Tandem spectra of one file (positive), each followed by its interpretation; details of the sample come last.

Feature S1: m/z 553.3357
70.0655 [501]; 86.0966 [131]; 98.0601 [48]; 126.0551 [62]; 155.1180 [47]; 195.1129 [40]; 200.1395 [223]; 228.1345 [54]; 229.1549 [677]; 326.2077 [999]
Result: Tentatively CCC(C)C(NC(=O)C(N)CC(N)=O)C(=O)N1CCCC1C(=O)N1CCCC1C(=O)NC(CC(C)C)C(=O)O or a related isomer (C26H44N6O7, [M+H]+). Class: Polypeptides. A better scan would help confirm this. Retention 5.4 min.
Assigned peaks: 70.0655 = C4H8N+; 86.0966 = C5H12N+; 98.0601 = C5H8NO+; 126.0551 = C6H8NO2+; 155.1180 = C8H15N2O+; 195.1129 = C10H15N2O2+; 200.1395 = C9H18N3O2+; 228.1345 = C10H18N3O3+; 229.1549 = C11H21N2O3+; 326.2077 = C16H28N3O4+
Chance of each structure for C26H44N6O7 [M+H]+: CCC(C)C(NC(=O)C(N)CC(N)=O)C(=O)N1CCCC1C(=O)N1CCCC1C(=O)NC(CC(C)C)C(=O)O (30%); CCC(C)C(NC(=O)C1CCCN1C(=O)C1CCCN1C(=O)C(NC(=O)C(N)CC(N)=O)C(C)CC)C(=O)O (in silico) (9%); none of these (61%)

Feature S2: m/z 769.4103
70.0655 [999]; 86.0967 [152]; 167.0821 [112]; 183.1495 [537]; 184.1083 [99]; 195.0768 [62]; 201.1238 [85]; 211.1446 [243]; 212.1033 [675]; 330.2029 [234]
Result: C34H57N8O12+; most likely C34H56N8O12 as [M+H]+. No structure assigned. Retention 5.5 min.
Assigned peaks: 70.0655 = C4H8N+; 86.0967 = C5H12N+; 167.0821 = C8H11N2O2+; 183.1495 = C10H19N2O+; 184.1083 = C8H14N3O2+; 195.0768 = C9H11N2O3+; 201.1238 = C9H17N2O3+; 211.1446 = C11H19N2O2+; 212.1033 = C9H14N3O3+

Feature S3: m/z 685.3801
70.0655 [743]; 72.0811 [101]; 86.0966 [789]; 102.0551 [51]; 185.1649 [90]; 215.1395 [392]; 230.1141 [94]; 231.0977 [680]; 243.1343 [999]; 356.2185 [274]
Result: C31H53N6O11+; most likely C31H52N6O11 as [M+H]+. No structure assigned. A better scan would help confirm this. Retention 5.5 min.
Assigned peaks: 70.0655 = C4H8N+; 72.0811 = C4H10N+; 86.0966 = C5H12N+; 102.0551 = C4H8NO2+; 185.1649 = C10H21N2O+; 215.1395 = C10H19N2O3+; 230.1141 = C9H16N3O4+; 231.0977 = C9H15N2O5+; 243.1343 = C11H19N2O4+; 356.2185 = C17H30N3O5+

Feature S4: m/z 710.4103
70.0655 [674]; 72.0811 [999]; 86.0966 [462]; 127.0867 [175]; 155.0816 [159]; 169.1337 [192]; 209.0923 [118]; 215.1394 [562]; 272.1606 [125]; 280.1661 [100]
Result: [M+H]+ of C33H55N7O10; probably CC(C)CC(NC(=O)C(NC(=O)C1CCCN1C(=O)C(N)CCC(=O)O)C(C)C)C(=O)NCC(=O)N1CCCC1C(=O)NC(C(=O)O)C(C)C or a near isomer. Retention 5.5 min.
Assigned peaks: 70.0655 = C4H8N+; 72.0811 = C4H10N+; 86.0966 = C5H12N+; 127.0867 = C6H11N2O+; 155.0816 = C7H11N2O2+; 169.1337 = C9H17N2O+; 209.0923 = C10H13N2O3+; 215.1394 = C10H19N2O3+; 272.1606 = C12H22N3O4+; 280.1661 = C14H22N3O3+
Chance of each structure for C33H55N7O10 [M+H]+: CC(C)CC(NC(=O)C(NC(=O)C1CCCN1C(=O)C(N)CCC(=O)O)C(C)C)C(=O)NCC(=O)N1CCCC1C(=O)NC(C(=O)O)C(C)C (74%); none of these (26%)

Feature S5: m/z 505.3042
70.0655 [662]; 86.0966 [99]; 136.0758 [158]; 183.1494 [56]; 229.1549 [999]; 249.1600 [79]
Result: Tentatively CCC(C)C(NC(=O)C1CCCN1C(=O)C(NC(=O)C(N)Cc1ccc(O)cc1)C(C)CC)C(=O)O or a related isomer (C26H40N4O6, [M+H]+). Retention 5.5 min.
Assigned peaks: 70.0655 = C4H8N+; 86.0966 = C5H12N+; 136.0758 = C8H10NO+; 183.1494 = C10H19N2O+; 229.1549 = C11H21N2O3+; 249.1600 = C14H21N2O2+

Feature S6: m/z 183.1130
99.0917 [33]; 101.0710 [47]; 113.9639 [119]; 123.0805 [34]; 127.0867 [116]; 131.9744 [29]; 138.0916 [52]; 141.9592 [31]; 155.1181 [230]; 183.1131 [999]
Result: Best ion formula, uncertain: C9H15N2O2+. Another ion of the same compound would help confirm this. Retention 5.5 min.
Assigned peaks: 99.0917 = C5H11N2+ (C4H4O2 lost); 101.0710 = C4H9N2O+ (C5H6O lost); 123.0805 = C8H11O+ (CH4N2O lost); 127.0867 = C6H11N2O+ (C3H4O lost); 138.0916 = C8H12NO+ (CH3NO lost); 155.1181 = C8H15N2O+ (CO lost); 183.1131 = C9H15N2O2+ (precursor)

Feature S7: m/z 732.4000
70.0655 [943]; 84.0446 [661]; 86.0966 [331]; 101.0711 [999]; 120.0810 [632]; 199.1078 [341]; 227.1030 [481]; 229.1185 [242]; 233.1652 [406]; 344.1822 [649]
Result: Low-mass fragments fit 120.0810 C8H10N+, 101.0711 C4H9N2O+, 86.0966 C5H12N+, 84.0446 C4H6NO+, 70.0655 C4H8N+. Possible markers: 120.0810 (phenylalanine immonium), 86.0966 (leucine or isoleucine immonium), 84.0446 (glutamate or glutamine fragment). No confident formula. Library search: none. Retention 5.6 min.

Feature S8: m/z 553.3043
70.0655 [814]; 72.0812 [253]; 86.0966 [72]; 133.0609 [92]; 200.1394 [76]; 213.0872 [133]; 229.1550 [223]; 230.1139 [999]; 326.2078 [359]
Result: Low-mass fragments fit 86.0966 C5H12N+, 72.0812 C4H10N+, 70.0655 C4H8N+. Possible markers: 70.0655 (proline immonium). No confident formula. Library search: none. Retention 5.6 min.

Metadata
Source: Bacteroides thetaiotaomicron
Instrument: Q Exactive
Preparation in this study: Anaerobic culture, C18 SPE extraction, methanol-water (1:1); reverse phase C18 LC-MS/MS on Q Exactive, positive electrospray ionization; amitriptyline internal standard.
Medium: PSB
Strain: VPI-5482
Treatment: Ketchup extract
Method: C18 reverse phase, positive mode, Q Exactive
Time: 72 h
Extract: C18 SPE, methanol-water (1:1)
Project: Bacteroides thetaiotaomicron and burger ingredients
